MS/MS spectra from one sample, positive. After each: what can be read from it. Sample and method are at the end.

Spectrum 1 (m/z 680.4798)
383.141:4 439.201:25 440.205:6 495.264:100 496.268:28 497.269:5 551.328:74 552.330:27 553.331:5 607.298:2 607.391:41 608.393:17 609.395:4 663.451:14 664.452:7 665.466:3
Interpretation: Best ion formula, uncertain: C42H67NO4P+. Likely class: Organic phosphoric acids and derivatives. Retention time: 618 s.

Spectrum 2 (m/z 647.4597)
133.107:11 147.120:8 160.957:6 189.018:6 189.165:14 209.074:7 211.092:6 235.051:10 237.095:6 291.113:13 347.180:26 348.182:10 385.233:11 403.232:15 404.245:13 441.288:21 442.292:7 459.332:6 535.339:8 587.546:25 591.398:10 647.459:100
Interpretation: Losses from the precursor: C4H8 to 591.398. Composition C42H64O3P+; not identified further. This scan alone may not settle the call. Retention time: 694 s.

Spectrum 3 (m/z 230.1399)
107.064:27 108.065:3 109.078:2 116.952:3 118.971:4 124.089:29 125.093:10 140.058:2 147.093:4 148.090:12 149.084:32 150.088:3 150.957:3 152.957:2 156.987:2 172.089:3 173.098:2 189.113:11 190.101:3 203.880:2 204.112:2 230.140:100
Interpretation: Best ion formula, uncertain: C12H16N5+. This scan alone may not settle the call. Retention time: 740 s.

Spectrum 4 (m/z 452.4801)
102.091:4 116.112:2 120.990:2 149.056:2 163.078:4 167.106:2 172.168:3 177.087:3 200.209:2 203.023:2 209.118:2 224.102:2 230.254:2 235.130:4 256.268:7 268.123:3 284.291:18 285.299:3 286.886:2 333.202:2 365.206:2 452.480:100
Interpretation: Best ion formula, uncertain: C30H62NO+. This scan alone may not settle the call. Retention time: 637 s.

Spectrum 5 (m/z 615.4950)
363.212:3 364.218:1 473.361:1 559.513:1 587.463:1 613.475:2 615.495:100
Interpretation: Losses from the precursor: C2H4 to 587.463. Ranked ion formulas (unconfirmed): C34H67N2O7+ 0.16. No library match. Retention time: 625 s.

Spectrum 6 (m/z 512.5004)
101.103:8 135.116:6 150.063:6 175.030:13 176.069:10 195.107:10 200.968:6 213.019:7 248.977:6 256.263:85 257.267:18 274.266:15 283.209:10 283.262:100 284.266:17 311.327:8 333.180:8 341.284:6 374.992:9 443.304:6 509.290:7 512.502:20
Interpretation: Composition C32H66NO3+; not identified further. This scan alone may not settle the call. Retention time: 701 s.

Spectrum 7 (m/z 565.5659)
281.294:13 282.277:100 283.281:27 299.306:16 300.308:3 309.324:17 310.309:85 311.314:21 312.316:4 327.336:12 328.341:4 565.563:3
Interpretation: Likely N-[2-(hexadecanoylamino)ethyl]octadecanamide, CCCCCCCCCCCCCCCCCC(=O)NCCNC(=O)CCCCCCCCCCCCCCC or a close isomer (C36H72N2O2, [M+H]+). Likely class: Fatty Acyls. Retention time: 690 s.
Chance of each structure for C36H72N2O2 [M+H]+: N-[2-(hexadecanoylamino)ethyl]octadecanamide, CCCCCCCCCCCCCCCCCC(=O)NCCNC(=O)CCCCCCCCCCCCCCC: 73%; something else: 27%

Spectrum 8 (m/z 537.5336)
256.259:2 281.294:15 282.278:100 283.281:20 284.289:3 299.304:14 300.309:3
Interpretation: Tentatively N-[2-(hexadecanoylamino)ethyl]hexadecanamide, CCCCCCCCCCCCCCCC(=O)NCCNC(=O)CCCCCCCCCCCCCCC or a related isomer (C34H68N2O2, [M+H]+). Likely class: Fatty Acyls. Retention time: 625 s.
Chance of each structure for C34H68N2O2 [M+H]+: N-[2-(hexadecanoylamino)ethyl]hexadecanamide, CCCCCCCCCCCCCCCC(=O)NCCNC(=O)CCCCCCCCCCCCCCC: 68%; something else: 32%

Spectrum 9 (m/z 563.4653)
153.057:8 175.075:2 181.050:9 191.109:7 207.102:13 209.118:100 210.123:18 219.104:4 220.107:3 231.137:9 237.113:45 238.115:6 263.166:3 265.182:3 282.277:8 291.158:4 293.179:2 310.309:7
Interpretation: C35H63O5+; most likely C35H62O5 as [M+H]+. No structure assigned. This scan alone may not settle the call. Retention time: 600 s.

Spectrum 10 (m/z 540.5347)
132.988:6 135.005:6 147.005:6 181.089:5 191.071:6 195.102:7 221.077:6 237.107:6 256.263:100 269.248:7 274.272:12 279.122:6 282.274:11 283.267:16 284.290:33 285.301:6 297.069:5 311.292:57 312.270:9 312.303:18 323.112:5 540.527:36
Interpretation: Best ion formula, uncertain: C34H70NO3+. Retention time: 706 s.

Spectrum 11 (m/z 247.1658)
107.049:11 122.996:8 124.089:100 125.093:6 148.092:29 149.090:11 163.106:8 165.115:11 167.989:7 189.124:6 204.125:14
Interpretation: Best ion formula, uncertain: C12H19N6+. This scan alone may not settle the call. Some main peaks are unassigned, so the spectrum may be mixed. Retention time: 729 s.

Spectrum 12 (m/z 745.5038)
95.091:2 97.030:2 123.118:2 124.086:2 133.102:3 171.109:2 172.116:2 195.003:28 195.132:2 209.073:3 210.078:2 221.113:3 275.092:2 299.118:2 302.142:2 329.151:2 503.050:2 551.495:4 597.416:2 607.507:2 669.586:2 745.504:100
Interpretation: Best ion formula, uncertain: C38H75NaO10P+. Retention time: 595 s.

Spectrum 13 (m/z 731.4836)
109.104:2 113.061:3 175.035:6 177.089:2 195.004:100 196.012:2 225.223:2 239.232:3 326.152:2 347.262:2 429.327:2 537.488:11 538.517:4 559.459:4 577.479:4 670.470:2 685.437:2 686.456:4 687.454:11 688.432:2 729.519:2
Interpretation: Fragments: 687.454 C35H69NaO9P+, 195.004 C3H9NaO6P+. C37H73NaO10P+; most likely C37H73O10P as [M+Na]+. No structure assigned. Likely class: Glycerophospholipids. Retention time: 638 s.

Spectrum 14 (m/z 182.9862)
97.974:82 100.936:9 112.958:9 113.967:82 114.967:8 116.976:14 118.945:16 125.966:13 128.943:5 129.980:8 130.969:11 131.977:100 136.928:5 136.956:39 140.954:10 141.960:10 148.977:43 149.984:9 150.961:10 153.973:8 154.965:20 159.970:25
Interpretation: Likely inorganic or metal-containing ion. Retention time: 761 s.

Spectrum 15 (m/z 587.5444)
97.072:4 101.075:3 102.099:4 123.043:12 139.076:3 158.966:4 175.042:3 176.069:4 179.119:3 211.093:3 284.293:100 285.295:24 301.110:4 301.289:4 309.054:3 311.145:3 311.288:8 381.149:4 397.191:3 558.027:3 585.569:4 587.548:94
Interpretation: Best ion formula, uncertain: C36H72N2NaO2+. This ion alone may not settle the call. Retention time: 685 s.

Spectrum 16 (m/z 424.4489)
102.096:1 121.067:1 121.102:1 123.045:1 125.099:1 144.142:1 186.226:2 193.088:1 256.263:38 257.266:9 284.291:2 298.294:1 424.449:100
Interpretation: Tentatively N-dodecylhexadecanamide, CCCCCCCCCCCCCCCC(=O)NCCCCCCCCCCCC or a related isomer (C28H57NO, [M+H]+). This scan alone may not settle the call. Retention time: 596 s.
Chance of each structure for C28H57NO [M+H]+: N-dodecylhexadecanamide, CCCCCCCCCCCCCCCC(=O)NCCCCCCCCCCCC: 64%; something else: 36%

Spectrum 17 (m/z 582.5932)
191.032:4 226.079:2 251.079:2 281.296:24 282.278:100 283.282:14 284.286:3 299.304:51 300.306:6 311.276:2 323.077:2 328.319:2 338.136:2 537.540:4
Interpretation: Fragment formulas: 299.304 C18H39N2O+, 282.278 C18H36NO+. Tentatively N-[2-(hexadecanoylamino)ethyl]octadecanamide, CCCCCCCCCCCCCCCCCC(=O)NCCNC(=O)CCCCCCCCCCCCCCC or a related isomer (C36H72N2O2, [M+NH4]+). Retention time: 629 s.
Chance of each structure for C36H72N2O2 [M+NH4]+: N-[2-(hexadecanoylamino)ethyl]octadecanamide, CCCCCCCCCCCCCCCCCC(=O)NCCNC(=O)CCCCCCCCCCCCCCC: 69%; something else: 31%

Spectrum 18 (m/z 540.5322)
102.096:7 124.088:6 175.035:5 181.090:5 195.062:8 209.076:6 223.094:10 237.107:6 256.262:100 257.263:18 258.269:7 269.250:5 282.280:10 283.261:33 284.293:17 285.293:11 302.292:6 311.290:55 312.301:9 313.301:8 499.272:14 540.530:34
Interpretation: Best ion formula, uncertain: C34H70NO3+. This spectrum alone may not be enough to confirm it. Retention time: 676 s.

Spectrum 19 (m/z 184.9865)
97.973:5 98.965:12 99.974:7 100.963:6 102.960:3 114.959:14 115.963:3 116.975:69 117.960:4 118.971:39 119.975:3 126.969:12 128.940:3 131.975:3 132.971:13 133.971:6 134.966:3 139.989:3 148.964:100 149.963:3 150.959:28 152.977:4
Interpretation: Likely inorganic or metal-containing ion. Retention time: 745 s.

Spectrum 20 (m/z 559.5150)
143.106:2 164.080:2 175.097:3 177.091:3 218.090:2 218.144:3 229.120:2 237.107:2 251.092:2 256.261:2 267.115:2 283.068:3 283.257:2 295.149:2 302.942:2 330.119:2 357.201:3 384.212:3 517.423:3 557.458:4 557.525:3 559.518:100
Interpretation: Composition C34H68N2NaO2+; not identified further. This ion alone may not settle the call. Retention time: 624 s.

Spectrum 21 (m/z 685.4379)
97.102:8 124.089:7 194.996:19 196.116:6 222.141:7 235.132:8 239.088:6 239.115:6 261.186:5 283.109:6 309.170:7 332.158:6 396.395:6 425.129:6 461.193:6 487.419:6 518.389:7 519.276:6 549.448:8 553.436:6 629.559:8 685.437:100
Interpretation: Best ion formula, uncertain: C42H63NaO4P+. This ion alone may not settle the call. Retention time: 609 s.

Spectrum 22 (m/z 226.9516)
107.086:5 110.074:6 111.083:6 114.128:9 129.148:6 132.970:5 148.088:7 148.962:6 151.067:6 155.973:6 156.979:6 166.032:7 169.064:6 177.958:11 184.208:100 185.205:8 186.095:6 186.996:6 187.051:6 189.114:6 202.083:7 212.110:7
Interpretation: No formula scored well. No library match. Retention time: 732 s.

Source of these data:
Sample origin: Bacillus subtilis
Mass spectrometer: maXis
Genotype: morphotype ML
Strain: EA-CB0015
Dataset: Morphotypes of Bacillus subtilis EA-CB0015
